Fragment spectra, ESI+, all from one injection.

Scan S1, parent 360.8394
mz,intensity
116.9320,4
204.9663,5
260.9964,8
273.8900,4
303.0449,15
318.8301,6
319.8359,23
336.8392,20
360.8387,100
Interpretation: Likely inorganic or metal-containing ion. Estimated probability 0.80. Retention 82.4 min.

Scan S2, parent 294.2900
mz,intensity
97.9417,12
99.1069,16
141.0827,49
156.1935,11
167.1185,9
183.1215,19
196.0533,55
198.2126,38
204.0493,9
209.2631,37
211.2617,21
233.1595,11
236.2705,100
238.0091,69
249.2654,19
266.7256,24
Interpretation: Ion formula C18H36N3+; adduct and structure open. This scan alone may not settle the call. Much of the strong signal is not assigned to this ion. Retention 82.2 min.

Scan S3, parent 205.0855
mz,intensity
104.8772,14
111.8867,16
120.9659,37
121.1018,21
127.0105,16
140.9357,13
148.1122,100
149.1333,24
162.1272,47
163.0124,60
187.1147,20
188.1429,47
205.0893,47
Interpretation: Low-mass fragments fit 121.1018 C9H13+. Retention 83.3 min.

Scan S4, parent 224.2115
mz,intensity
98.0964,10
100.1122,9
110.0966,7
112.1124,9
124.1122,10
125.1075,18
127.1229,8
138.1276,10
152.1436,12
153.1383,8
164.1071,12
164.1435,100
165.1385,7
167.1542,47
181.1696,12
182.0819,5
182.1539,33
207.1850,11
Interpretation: Precursor loses NH3 to 207.1850. Ion C13H26N3+, likely [M+H]+ of C13H25N3; structure open. Estimated probability 0.87. Retention 83.3 min.
Candidates for C13H25N3 [M+H]+, with the chance of each: CC(C)C1N2CC3(C)CN1CC(C)(C2)C3N: 11%; not listed: 89%

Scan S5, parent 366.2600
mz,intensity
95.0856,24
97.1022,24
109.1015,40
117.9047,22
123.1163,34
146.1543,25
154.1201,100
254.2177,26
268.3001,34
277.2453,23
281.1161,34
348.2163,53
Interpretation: Low-mass fragments fit 146.1543 C8H20NO+, 123.1163 C9H15+, 109.1015 C8H13+, 95.0856 C7H11+. Retention 82.7 min.

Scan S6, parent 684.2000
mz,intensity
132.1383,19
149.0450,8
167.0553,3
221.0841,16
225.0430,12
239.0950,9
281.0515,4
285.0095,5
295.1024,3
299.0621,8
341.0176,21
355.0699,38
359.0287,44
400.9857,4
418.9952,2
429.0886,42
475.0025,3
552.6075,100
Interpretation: Likely siloxane background ion. Estimated probability 0.95. Retention 83.5 min.

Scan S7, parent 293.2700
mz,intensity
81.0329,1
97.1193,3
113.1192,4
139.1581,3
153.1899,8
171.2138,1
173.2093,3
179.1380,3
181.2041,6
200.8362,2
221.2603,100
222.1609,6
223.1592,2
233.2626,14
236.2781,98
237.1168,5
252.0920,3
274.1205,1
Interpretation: Ion formula C17H33N4+; adduct and structure open. This scan alone may not settle the call. Much of the strong signal is not assigned to this ion. Retention 82.3 min.

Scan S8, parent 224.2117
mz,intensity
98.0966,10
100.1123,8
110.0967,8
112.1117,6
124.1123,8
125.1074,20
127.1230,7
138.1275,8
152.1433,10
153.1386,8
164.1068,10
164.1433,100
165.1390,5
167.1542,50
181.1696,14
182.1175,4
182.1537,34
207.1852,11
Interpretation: Precursor loses NH3 to 207.1852. Ion C13H26N3+, likely [M+H]+ of C13H25N3; structure open. Estimated probability 0.87. Retention 82.2 min.
Candidates for C13H25N3 [M+H]+, with the chance of each: CC(C)C1N2CC3(C)CN1CC(C)(C2)C3N: 11%; not listed: 89%

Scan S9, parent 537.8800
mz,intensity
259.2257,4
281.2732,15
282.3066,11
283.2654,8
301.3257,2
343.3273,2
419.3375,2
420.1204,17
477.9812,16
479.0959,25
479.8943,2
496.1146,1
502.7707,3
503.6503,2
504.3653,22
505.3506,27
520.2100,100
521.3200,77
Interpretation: Likely inorganic or metal-containing ion. This scan alone may not settle the call. Estimated probability 0.78. Retention 82.3 min.

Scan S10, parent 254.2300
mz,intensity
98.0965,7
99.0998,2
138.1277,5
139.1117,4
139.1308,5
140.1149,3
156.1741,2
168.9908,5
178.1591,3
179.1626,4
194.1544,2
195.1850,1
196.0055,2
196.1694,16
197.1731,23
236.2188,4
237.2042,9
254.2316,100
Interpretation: Precursor loses NH3 to 237.2042, H2O to 236.2188. Tentative composition C15H29N2O+. The selected precursor is its M+1 isotope peak. Retention 82.2 min.

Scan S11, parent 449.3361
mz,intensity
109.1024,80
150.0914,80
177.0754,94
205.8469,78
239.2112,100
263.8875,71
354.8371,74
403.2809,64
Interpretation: Tentative composition C26H45N2O4+. Retention 83.4 min.

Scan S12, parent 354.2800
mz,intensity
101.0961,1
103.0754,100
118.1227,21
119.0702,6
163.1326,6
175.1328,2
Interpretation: Low-mass fragments fit 163.1326 C8H19O3+, 119.0702 C5H11O3+, 118.1227 C6H16NO+. Retention 82.5 min.

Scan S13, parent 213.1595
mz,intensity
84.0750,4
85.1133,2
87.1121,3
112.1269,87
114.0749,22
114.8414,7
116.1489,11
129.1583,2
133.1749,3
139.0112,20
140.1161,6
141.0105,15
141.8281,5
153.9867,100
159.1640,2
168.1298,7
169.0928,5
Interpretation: Ion formula C11H21N2O2+; adduct and structure open. This scan alone may not settle the call. Much of the strong signal is not assigned to this ion. Retention 83.0 min.

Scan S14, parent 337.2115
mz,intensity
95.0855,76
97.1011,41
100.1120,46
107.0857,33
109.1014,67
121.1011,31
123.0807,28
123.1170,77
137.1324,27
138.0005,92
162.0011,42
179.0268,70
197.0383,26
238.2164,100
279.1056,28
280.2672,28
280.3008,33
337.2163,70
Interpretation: Low-mass fragments fit 123.1170 C9H15+, 109.1014 C8H13+, 100.1120 C6H14N+, 97.1011 C7H13+, 95.0855 C7H11+. Retention 83.3 min.

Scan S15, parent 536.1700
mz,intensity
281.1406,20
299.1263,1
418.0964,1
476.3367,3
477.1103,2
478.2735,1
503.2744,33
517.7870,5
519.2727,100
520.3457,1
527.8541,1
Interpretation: Likely siloxane background ion. This scan alone may not settle the call. Estimated probability 0.93. Retention 82.9 min.

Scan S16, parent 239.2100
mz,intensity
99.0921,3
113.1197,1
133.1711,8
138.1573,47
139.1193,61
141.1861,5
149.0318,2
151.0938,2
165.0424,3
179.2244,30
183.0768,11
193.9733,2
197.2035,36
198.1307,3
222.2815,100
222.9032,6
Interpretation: Ion formula C14H27N2O+; adduct and structure open. This scan alone may not settle the call. Much of the strong signal is not assigned to this ion. Retention 83.4 min.

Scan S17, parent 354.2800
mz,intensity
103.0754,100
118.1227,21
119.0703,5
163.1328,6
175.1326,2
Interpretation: Low-mass fragments fit 163.1328 C8H19O3+, 119.0703 C5H11O3+, 118.1227 C6H16NO+. Retention 83.6 min.

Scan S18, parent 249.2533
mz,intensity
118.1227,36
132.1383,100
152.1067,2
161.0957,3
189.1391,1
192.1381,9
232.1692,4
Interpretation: Low-mass fragments fit 132.1383 C7H18NO+, 118.1227 C6H16NO+. Retention 82.2 min.

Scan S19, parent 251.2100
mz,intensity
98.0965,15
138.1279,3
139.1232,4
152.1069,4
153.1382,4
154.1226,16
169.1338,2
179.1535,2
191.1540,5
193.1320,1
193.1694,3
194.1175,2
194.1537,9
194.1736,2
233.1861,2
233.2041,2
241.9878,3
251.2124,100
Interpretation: Low-mass fragments fit 153.1382 C9H17N2+, 138.1279 C9H16N+, 98.0965 C6H12N+. Candidate ion formulas, none certain: C15H27N2O+ (78% of fragment height). The first would be C15H26N2O as [M+H]+. Retention 83.6 min.

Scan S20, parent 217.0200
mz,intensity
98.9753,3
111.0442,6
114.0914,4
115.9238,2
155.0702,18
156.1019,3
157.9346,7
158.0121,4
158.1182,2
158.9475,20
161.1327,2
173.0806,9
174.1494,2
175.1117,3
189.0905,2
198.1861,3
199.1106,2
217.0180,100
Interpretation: No confident match or formula. Retention 82.8 min.

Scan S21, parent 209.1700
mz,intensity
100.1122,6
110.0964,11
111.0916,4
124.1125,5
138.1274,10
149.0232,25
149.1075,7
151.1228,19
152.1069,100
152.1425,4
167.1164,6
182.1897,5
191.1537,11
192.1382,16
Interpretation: Unknown. Retention 83.2 min.

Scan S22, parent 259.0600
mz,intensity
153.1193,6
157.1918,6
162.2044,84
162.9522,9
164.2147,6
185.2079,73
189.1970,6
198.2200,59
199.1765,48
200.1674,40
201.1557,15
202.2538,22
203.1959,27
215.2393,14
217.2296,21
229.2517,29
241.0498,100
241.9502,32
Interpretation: Precursor loses H2O to 241.0498. Tentative composition C14H11O5+. Much of the strong signal is not assigned to this ion. Retention 82.7 min.

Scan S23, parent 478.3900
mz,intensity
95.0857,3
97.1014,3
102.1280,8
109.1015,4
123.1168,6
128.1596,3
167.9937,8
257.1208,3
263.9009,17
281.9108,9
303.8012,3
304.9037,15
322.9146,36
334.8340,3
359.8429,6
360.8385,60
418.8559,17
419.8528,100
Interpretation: Low-mass fragments fit 123.1168 C9H15+, 102.1280 C6H16N+. Retention 82.3 min.

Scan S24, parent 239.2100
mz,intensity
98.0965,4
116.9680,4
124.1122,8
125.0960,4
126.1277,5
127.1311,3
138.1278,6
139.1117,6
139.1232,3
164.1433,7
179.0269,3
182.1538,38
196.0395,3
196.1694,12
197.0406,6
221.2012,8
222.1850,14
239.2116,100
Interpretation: Precursor loses NH3 to 222.1850. Fragments: 222.1850 C14H24NO+, 221.2012 C14H25N2+, 196.1694 C12H22NO+, 182.1538 C11H20NO+. Ion C14H27N2O+, likely [M+H]+ of C14H26N2O; structure open. Estimated probability 0.71. Retention 82.4 min.

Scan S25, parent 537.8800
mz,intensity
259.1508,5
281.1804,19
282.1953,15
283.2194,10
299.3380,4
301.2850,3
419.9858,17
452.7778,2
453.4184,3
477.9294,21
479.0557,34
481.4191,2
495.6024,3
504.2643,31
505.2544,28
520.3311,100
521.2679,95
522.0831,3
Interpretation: Likely inorganic or metal-containing ion. This scan alone may not settle the call. Estimated probability 0.78. Retention 83.4 min.

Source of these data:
Organism or sample type: Homo sapiens
Instrument: LTQ Orbitrap Velos
Study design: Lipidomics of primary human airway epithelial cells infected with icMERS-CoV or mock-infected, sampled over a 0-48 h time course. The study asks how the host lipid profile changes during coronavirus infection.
Time: 0 h
Method: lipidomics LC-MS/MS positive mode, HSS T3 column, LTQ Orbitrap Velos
Treatment: mock infection
Material: primary human airway epithelial cells
Project: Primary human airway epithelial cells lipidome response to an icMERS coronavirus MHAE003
